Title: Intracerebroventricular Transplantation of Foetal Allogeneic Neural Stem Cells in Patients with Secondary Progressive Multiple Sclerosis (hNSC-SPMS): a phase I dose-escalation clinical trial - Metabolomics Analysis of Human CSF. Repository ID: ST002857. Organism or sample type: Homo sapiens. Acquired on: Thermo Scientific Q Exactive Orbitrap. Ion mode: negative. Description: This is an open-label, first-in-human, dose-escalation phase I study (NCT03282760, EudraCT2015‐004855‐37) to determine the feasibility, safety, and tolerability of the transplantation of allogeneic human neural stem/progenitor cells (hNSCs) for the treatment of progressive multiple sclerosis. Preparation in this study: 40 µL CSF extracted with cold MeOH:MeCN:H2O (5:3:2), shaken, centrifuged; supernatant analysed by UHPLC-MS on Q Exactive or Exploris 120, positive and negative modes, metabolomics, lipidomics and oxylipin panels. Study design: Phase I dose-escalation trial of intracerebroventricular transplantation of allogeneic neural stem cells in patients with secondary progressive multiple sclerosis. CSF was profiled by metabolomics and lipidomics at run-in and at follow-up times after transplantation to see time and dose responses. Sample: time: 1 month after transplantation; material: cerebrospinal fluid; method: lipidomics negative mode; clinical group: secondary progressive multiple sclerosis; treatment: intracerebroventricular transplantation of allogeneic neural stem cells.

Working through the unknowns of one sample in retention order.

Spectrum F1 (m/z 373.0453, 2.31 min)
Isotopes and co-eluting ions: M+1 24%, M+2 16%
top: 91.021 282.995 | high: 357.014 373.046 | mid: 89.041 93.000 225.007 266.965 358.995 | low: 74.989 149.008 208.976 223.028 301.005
Ranked ion formulas (unconfirmed): C12H13N4O8S- 0.13.

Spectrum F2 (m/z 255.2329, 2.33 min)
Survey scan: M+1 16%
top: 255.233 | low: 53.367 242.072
Best ion formula, uncertain: C16H31O2-. This scan alone may not settle the call.

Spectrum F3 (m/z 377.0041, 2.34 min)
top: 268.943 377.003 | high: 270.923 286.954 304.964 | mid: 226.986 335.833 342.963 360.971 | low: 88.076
Likely inorganic or metal-containing ion. Estimated probability 0.80.

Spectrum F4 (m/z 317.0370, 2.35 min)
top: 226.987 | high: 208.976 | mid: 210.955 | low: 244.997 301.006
Likely inorganic or metal-containing ion. Estimated probability 0.80.

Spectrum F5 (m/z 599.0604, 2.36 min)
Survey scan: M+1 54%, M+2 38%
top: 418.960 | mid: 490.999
Likely inorganic or metal-containing ion. Estimated probability 0.65.

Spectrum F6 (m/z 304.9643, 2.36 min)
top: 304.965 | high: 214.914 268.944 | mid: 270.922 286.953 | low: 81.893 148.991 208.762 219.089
Likely inorganic or metal-containing ion. Estimated probability 0.80.

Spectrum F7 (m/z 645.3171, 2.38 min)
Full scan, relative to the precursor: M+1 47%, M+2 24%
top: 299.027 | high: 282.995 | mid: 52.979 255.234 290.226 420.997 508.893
Ranked ion formulas (unconfirmed): C31H49O14- 0.15.

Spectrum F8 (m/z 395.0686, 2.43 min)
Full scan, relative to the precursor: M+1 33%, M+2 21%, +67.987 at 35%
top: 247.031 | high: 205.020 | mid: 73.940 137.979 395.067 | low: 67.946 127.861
No confident match or formula.
